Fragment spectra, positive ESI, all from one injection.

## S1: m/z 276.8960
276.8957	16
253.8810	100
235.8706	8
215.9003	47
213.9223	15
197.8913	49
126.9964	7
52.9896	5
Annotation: Likely inorganic or metal-containing ion. (p = 0.80). It comes off at 0.1 min.

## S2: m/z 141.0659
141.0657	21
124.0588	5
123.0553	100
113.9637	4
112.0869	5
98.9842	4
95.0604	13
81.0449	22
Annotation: [M+H]+ of C6H8N2O2; best candidate, uncertain: imidazole propionate, O=C(O)CCc1c[nH]cn1. Class: Azoles. (p = 0.52). It comes off at 0.3 min.
Chance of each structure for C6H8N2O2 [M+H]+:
imidazole propionate, O=C(O)CCc1c[nH]cn1 (0.52)
2-(1,2-dihydropyrazin-2-yl)acetic acid, O=C(O)CC1C=NC=CN1 (0.05)
none of these (0.43)
Peak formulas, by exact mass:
81.0449 = C4H5N2+ (C2H4O2 lost)
95.0604 = C5H7N2+ (CH2O2 lost)
123.0553 = C6H7N2O+ (H2O lost)
141.0657 = C6H9N2O2+ (precursor)

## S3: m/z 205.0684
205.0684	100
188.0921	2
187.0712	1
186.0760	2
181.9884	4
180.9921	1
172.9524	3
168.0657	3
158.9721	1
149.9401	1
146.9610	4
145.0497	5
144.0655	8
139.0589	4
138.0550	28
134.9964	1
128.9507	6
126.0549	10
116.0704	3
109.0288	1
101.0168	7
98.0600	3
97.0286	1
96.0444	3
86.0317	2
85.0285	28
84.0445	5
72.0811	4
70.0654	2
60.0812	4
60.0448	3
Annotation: Best ion formula, uncertain: C6H14NaO6+. A better scan would help confirm this. It comes off at 0.3 min.

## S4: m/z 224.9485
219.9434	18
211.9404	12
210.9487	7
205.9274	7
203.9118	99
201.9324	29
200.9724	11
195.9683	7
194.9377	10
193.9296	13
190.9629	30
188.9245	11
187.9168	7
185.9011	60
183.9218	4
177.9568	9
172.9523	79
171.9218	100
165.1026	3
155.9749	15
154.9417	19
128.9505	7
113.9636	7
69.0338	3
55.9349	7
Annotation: Likely inorganic or metal-containing ion. (p = 0.80). It comes off at 0.3 min.

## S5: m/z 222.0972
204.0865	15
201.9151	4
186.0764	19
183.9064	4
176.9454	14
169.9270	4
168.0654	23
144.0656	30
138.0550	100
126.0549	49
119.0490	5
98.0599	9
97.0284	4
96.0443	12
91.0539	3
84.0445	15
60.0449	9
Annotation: Tentatively N-acetylglucosamine, CC(=O)NC1C(O)OC(CO)C(O)C1O or a related isomer (C8H15NO6, [M+H]+). Class: Organooxygen compounds. (p = 0.55). It comes off at 0.3 min.
Peak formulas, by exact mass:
60.0449 = C2H6NO+
84.0445 = C4H6NO+
96.0443 = C5H6NO+
98.0599 = C5H8NO+
126.0549 = C6H8NO2+ (C2H8O4 lost)
138.0550 = C7H8NO2+ (CH8O4 lost)
144.0656 = C6H10NO3+ (C2H6O3 lost)
168.0654 = C8H10NO3+ (3 H2O lost)
186.0764 = C8H12NO4+ (2 H2O lost)
204.0865 = C8H14NO5+ (H2O lost)

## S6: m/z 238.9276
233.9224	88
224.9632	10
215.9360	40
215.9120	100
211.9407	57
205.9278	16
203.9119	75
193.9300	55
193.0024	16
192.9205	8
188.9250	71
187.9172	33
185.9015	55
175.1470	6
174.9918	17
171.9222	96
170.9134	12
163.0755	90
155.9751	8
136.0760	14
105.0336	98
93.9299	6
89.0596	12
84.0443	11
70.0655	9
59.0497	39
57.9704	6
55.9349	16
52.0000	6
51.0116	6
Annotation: Likely inorganic or metal-containing ion. (p = 0.80). It comes off at 0.3 min.

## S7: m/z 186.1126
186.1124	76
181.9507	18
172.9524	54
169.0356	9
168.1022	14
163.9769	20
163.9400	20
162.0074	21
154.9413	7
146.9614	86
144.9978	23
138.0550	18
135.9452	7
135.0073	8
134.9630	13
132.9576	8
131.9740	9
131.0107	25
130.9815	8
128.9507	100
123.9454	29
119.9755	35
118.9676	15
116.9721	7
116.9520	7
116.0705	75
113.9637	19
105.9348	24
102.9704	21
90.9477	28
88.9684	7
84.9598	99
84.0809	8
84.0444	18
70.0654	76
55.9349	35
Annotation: Best ion formula, uncertain: C9H16NO3+. Some main peaks are unassigned, so the spectrum may be mixed. It comes off at 0.3 min.

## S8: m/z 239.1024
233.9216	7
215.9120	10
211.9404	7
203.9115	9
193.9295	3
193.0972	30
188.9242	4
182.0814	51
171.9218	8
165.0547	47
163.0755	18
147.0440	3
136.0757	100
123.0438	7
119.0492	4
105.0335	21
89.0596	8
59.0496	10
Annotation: Likely Gly-Tyr, NCC(=O)NC(Cc1ccc(O)cc1)C(=O)O or a close isomer (C11H14N2O4, [M+H]+). Class: Carboxylic acids and derivatives. (p = 0.88). It comes off at 0.4 min.
Chance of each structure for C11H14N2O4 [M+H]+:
Gly-Tyr, NCC(=O)NC(Cc1ccc(O)cc1)C(=O)O (0.88)
none of these (0.12)
Peak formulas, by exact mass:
59.0496 = C3H7O+
89.0596 = C4H9O2+
105.0335 = C7H5O+
119.0492 = C8H7O+
123.0438 = C7H7O2+
136.0757 = C8H10NO+
163.0755 = C10H11O2+ (CH4N2O2 lost)
165.0547 = C9H9O3+ (C2H6N2O lost)
182.0814 = C9H12NO3+ (C2H3NO lost)
193.0972 = C10H13N2O2+ (CH2O2 lost)

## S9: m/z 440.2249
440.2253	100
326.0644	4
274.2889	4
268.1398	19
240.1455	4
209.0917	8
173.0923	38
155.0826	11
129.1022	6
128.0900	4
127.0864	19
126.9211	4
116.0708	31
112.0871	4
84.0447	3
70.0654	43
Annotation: Ion C18H30N7O6+, likely [M+H]+ of C18H29N7O6; structure open. A better scan would help confirm this. (p = 0.89). It comes off at 0.4 min.
Chance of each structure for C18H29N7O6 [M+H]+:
N=C(N)NCCCC(NC(=O)C1CCC(=O)N1)C(=O)NCC(=O)N1CCCC1C(=O)O (in silico) (0.17)
none of these (0.83)
Peak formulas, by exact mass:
70.0654 = C4H8N+
84.0447 = C4H6NO+
112.0871 = C5H10N3+
116.0708 = C5H10NO2+
127.0864 = C6H11N2O+
129.1022 = C6H13N2O+
155.0826 = C7H11N2O2+
173.0923 = C7H13N2O3+
209.0917 = C10H13N2O3+
268.1398 = C11H18N5O3+
440.2253 = C18H30N7O6+ (precursor)

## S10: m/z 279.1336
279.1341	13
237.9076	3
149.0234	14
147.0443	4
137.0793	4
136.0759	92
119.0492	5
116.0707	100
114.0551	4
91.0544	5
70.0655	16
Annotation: Likely tyrosyl-proline, NC(Cc1ccc(O)cc1)C(=O)N1CCCC1C(=O)O or a close isomer (C14H18N2O4, [M+H]+). Class: Carboxylic acids and derivatives. (p = 0.79). It comes off at 0.6 min.
Chance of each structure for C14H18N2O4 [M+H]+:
tyrosyl-proline, NC(Cc1ccc(O)cc1)C(=O)N1CCCC1C(=O)O (0.79)
none of these (0.21)
Peak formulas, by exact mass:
70.0655 = C4H8N+
91.0544 = C7H7+
114.0551 = C5H8NO2+
116.0707 = C5H10NO2+
119.0492 = C8H7O+
136.0759 = C8H10NO+
147.0443 = C9H7O2+
149.0234 = C8H5O3+
279.1341 = C14H19N2O4+ (precursor)

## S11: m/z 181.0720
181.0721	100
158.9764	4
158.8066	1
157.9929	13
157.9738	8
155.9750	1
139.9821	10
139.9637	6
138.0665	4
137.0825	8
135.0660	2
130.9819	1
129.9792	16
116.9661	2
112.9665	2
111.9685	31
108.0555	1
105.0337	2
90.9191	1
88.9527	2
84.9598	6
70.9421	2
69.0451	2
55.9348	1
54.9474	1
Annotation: Best ion formula, uncertain: C7H9N4O2+. It comes off at 0.6 min.

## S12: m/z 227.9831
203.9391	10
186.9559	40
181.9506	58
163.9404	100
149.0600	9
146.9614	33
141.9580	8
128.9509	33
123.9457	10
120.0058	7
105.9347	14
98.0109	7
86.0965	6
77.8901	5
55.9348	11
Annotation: Likely inorganic or metal-containing ion. (p = 0.80). It comes off at 0.7 min.

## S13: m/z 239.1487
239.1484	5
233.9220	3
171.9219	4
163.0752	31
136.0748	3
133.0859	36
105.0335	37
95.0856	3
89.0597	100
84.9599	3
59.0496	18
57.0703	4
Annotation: [M+H]+ of C10H22O6; best candidate, uncertain: pentaethylene glycol, OCCOCCOCCOCCOCCO. (p = 0.52). It comes off at 0.7 min.
Chance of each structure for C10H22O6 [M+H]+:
pentaethylene glycol, OCCOCCOCCOCCOCCO (0.52)
none of these (0.48)
Peak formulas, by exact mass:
59.0496 = C3H7O+
89.0597 = C4H9O2+
105.0335 = C7H5O+
133.0859 = C6H13O3+
239.1484 = C10H23O6+ (precursor)

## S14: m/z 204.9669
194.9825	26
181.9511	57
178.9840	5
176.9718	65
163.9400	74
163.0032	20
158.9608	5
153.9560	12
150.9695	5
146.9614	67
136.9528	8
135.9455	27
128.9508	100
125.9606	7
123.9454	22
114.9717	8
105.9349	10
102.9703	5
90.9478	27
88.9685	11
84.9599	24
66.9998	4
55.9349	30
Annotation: Likely inorganic or metal-containing ion. (p = 0.80). It comes off at 1.1 min.

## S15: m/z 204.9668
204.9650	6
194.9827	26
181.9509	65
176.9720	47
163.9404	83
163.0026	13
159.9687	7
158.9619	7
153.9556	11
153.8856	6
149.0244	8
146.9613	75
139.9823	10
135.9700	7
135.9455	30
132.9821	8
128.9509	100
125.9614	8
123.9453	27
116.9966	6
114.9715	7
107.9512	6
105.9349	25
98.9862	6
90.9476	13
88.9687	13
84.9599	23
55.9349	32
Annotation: Likely inorganic or metal-containing ion. (p = 0.80). It comes off at 1.6 min.

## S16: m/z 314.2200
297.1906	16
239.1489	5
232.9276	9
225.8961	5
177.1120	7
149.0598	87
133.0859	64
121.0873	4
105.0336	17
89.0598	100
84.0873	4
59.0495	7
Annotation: [M+NH4]+ of C13H28O7; best candidate, uncertain: hexaethylene glycol monomethyl ether, COCCOCCOCCOCCOCCOCCO. Class: Organooxygen compounds. (p = 0.69). It comes off at 2.2 min.
Chance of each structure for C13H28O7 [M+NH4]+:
hexaethylene glycol monomethyl ether, COCCOCCOCCOCCOCCOCCO (0.69)
none of these (0.31)
Peak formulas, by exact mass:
59.0495 = C3H7O+
89.0598 = C4H9O2+
105.0336 = C7H5O+
121.0873 = C5H13O3+
133.0859 = C6H13O3+
149.0598 = C9H9O2+
239.1489 = C10H23O6+ (C3H9NO lost)
297.1906 = C13H29O7+ (NH3 lost)

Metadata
Acquired on: Q Exactive
Run type: blank
Title: SEED - Saliva Dataset
Repository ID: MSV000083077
